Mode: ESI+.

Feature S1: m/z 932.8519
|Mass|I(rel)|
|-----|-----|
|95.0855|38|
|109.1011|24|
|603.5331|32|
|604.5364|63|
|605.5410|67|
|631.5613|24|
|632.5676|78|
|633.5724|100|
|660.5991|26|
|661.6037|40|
Tentative composition C59H114NO6+. This scan alone may not settle the call. Confidence 0.71. Eluted at 71.8 min.
Peak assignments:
  631.5613 C41H75O4+
  603.5331 C39H71O4+
  109.1011 C8H13+
  95.0855 C7H11+

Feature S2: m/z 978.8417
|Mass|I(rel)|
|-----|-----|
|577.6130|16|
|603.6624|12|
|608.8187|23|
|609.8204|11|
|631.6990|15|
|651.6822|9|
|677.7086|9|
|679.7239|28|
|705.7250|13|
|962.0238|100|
Tentative composition C63H112NO6+. This scan alone may not settle the call. Eluted at 71.2 min.

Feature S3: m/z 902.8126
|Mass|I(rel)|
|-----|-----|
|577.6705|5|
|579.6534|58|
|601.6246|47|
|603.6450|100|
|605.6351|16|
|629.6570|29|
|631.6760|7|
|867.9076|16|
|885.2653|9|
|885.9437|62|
Tentative composition C57H108NO6+. Eluted at 71.6 min.
Peak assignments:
  631.6760 C44H87O+
  629.6570 C44H85O+
  603.6450 C42H83O+
  601.6246 C42H81O+

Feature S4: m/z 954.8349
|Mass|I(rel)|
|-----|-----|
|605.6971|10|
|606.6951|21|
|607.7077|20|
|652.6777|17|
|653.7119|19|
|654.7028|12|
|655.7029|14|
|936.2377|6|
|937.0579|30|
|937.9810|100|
Tentative composition C61H110NO6+. The selected precursor is its M+2 isotope peak. Eluted at 71.2 min.

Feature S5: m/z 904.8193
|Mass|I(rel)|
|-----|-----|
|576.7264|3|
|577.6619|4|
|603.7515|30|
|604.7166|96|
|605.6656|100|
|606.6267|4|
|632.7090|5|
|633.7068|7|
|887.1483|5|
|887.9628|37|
Tentative composition C57H108NO6+. The selected precursor is its M+2 isotope peak. Eluted at 71.1 min.

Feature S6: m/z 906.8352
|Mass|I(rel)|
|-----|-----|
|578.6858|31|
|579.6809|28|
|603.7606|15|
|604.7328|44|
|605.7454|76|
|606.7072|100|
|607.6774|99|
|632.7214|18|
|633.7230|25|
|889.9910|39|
Tentative composition C57H110NO6+. The selected precursor is its M+2 isotope peak. Eluted at 71.7 min.

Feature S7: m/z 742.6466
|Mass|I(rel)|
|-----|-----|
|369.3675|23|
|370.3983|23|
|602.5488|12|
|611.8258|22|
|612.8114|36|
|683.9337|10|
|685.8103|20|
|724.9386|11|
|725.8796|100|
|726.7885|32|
Tentative composition C51H84NO2+. This scan alone may not settle the call. Eluted at 72.0 min.

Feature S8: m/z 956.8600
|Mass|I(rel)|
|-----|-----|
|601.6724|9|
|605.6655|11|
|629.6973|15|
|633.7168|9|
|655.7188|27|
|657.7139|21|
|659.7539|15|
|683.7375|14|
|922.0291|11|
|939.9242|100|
Tentative composition C61H114NO6+. Some main peaks are unassigned, so the spectrum may be mixed. Eluted at 72.1 min.

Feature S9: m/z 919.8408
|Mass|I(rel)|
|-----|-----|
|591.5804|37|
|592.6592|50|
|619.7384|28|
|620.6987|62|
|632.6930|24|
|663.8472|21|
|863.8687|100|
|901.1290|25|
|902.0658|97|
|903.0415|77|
Tentative composition C57H111N2O6+. This ion alone may not settle the call. Eluted at 71.9 min.

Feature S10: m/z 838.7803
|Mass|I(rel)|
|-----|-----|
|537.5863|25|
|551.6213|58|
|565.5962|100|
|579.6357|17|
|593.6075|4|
Ion formula C52H104NO6+; adduct and structure open. Likely class: Glycerolipids. This scan alone may not settle the call. Confidence 0.98. Eluted at 71.3 min.
Peak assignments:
  565.5962 C38H77O2+

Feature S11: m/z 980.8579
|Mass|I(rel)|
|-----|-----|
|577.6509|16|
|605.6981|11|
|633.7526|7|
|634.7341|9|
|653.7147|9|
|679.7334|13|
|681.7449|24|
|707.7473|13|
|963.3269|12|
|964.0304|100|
Tentative composition C63H114NO6+. Some main peaks are unassigned, so the spectrum may be mixed. Eluted at 71.6 min.

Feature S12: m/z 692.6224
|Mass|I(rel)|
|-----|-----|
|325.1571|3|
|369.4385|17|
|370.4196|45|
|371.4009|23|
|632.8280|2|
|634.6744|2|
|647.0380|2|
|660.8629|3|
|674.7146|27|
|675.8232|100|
Tentative composition C47H80NO2+. The selected precursor is its M+2 isotope peak. Eluted at 71.9 min.

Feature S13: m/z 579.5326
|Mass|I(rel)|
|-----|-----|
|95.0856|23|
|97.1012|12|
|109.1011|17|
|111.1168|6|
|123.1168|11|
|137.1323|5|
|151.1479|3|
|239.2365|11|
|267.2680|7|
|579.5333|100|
Tentative composition C37H71O4+. Eluted at 71.8 min.
Peak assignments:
  579.5333 C37H71O4+ (precursor)
  267.2680 C18H35O+
  239.2365 C16H31O+
  151.1479 C11H19+
  137.1323 C10H17+
  123.1168 C9H15+
  111.1168 C8H15+
  109.1011 C8H13+
  97.1012 C7H13+
  95.0856 C7H11+

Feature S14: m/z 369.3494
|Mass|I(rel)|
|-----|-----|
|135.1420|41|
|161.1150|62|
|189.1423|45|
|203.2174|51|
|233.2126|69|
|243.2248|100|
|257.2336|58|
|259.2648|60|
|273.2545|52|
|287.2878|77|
Ion formula C27H45+; adduct and structure open. This scan alone may not settle the call. Some main peaks are unassigned, so the spectrum may be mixed. Eluted at 70.9 min.

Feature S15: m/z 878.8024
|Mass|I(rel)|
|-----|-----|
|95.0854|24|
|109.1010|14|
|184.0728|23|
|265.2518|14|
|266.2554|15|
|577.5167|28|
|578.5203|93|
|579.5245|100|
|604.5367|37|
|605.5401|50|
Tentative composition C55H106NO6+. The selected precursor is its M+2 isotope peak. Confidence 0.74. Eluted at 71.1 min.

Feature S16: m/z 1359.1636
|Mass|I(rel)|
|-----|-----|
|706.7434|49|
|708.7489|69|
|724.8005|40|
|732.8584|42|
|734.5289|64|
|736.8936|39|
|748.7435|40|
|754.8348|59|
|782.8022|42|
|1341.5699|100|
Tentative composition C94H152NO4+. This ion alone may not settle the call. Some main peaks are unassigned, so the spectrum may be mixed. Eluted at 71.2 min.

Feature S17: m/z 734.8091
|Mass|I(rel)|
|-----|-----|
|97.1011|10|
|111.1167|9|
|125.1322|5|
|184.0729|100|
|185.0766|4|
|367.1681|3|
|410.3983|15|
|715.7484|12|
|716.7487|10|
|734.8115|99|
By mass alone: 125.1322 C9H17+, 111.1167 C8H15+, 97.1011 C7H13+. No formula scored well. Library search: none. Eluted at 71.7 min.

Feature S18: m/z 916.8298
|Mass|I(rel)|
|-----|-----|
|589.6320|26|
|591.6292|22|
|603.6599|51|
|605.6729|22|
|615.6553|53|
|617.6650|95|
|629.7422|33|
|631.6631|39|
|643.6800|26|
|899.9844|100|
Tentative composition C58H110NO6+. Eluted at 71.7 min.

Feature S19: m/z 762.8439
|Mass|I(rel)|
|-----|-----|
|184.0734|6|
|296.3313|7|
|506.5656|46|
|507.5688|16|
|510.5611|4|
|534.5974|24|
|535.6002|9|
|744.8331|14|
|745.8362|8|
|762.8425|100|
[M]+ of C52H108NO; a weak lead is hexadecyl-hydroxy-dioctadecylazanium, CCCCCCCCCCCCCCCCCC[N+](O)(CCCCCCCCCCCCCCCC)CCCCCCCCCCCCCCCCCC or something close to it. Confidence 0.67. Eluted at 71.9 min.
Peak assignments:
  762.8425 C52H108NO+ (precursor)
  744.8331 C52H106N+ loss of H2O
  534.5974 C37H76N+
  510.5611 C34H72NO+
  506.5656 C35H72N+
  296.3313 C20H42N+
Possible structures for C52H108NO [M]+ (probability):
  hexadecyl-hydroxy-dioctadecylazanium, CCCCCCCCCCCCCCCCCC[N+](O)(CCCCCCCCCCCCCCCC)CCCCCCCCCCCCCCCCCC 67%
  something else 33%

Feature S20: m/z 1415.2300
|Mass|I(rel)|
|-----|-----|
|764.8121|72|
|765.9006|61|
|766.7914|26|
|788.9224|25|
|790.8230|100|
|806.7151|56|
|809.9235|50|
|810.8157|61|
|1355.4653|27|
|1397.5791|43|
Tentative composition C98H160NO4+. This ion alone may not settle the call. Some main peaks are unassigned, so the spectrum may be mixed. Eluted at 71.9 min.

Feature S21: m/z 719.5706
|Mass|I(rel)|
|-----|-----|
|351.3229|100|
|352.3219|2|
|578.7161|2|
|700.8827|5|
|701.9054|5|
A weak lead: CE 22:6, C49H76O2, [M+Na]+. This ion alone may not settle the call. Confidence 0.70. Eluted at 71.4 min.

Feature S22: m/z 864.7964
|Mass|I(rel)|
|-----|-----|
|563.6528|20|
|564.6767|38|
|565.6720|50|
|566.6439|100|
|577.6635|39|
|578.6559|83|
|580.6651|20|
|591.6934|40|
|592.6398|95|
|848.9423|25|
Ion formula C54H106NO6+; adduct and structure open. This scan alone may not settle the call. Eluted at 71.4 min.

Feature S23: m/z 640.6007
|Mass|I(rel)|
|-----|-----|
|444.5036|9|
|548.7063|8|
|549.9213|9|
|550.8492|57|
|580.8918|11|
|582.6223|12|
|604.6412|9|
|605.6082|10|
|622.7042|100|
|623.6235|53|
Tentative composition C43H78NO2+. This scan alone may not settle the call. Eluted at 72.1 min.

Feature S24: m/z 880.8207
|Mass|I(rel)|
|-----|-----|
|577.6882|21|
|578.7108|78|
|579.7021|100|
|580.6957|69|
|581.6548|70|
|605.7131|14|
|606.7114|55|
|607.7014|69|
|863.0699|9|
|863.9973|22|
Tentative composition C55H108NO6+. The selected precursor is its M+2 isotope peak. Eluted at 71.7 min.

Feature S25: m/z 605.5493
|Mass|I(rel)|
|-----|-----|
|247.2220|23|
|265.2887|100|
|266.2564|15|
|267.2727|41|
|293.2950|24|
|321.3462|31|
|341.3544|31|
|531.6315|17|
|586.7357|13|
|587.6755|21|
Tentative composition C39H73O4+. This scan alone may not settle the call. Eluted at 71.9 min.

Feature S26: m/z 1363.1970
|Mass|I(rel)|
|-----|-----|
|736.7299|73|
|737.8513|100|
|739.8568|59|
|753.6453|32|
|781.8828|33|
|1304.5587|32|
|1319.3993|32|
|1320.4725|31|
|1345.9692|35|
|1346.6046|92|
Tentative composition C94H156NO4+. This ion alone may not settle the call. Some main peaks are unassigned, so the spectrum may be mixed. Eluted at 71.8 min.

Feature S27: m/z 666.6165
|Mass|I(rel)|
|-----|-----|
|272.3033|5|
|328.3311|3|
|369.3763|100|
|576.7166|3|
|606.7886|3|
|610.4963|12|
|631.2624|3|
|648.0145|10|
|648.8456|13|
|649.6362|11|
Tentative composition C45H80NO2+. This scan alone may not settle the call. Eluted at 72.1 min.

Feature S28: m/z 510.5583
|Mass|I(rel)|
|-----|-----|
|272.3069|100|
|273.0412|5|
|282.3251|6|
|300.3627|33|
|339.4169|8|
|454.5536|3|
Ion formula C34H72NO+; adduct and structure open. This scan alone may not settle the call. Some main peaks are unassigned, so the spectrum may be mixed. Eluted at 71.2 min.

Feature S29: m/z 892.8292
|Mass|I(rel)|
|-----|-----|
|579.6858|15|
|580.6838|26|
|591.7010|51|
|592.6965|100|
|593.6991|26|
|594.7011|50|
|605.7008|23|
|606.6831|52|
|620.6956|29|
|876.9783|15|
Tentative composition C56H110NO6+. This scan alone may not settle the call. Eluted at 72.1 min.

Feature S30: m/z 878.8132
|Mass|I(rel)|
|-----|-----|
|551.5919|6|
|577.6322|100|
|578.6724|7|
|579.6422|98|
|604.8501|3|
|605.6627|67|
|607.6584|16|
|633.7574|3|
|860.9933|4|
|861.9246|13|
Tentative composition C55H108NO6+. Eluted at 72.1 min.
Peak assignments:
  605.6627 C42H85O+
  579.6422 C40H83O+
  577.6322 C40H81O+

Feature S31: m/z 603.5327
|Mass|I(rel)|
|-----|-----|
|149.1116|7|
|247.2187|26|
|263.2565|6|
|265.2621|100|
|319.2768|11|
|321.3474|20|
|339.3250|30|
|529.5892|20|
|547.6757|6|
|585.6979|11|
Ion formula C39H71O4+; adduct and structure open. This scan alone may not settle the call. Eluted at 71.3 min.

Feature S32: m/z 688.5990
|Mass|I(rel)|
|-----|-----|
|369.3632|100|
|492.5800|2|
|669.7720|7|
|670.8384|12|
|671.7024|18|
Tentative composition C47H78NO2+. This scan alone may not settle the call. Confidence 0.80. Eluted at 71.0 min.

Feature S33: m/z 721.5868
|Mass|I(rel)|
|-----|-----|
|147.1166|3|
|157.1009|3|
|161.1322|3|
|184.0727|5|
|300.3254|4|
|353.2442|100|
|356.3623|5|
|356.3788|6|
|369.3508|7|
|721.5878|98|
A weak lead: CE 22:5, C49H78O2, [M+Na]+. Confidence 0.65. Eluted at 72.0 min.

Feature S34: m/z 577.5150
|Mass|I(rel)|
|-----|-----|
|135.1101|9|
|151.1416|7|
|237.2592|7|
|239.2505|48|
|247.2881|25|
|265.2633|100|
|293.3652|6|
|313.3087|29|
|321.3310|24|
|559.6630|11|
Ion formula C37H69O4+; adduct and structure open. This scan alone may not settle the call. Eluted at 71.1 min.

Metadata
Source: Homo sapiens
Acquired on: LTQ Orbitrap Velos
Preparation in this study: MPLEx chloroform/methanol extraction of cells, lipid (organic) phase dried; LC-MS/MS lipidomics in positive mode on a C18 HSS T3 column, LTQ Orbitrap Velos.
Time: 24 h
Treatment: mock infection (control)
Material: primary lung fibroblasts
Method: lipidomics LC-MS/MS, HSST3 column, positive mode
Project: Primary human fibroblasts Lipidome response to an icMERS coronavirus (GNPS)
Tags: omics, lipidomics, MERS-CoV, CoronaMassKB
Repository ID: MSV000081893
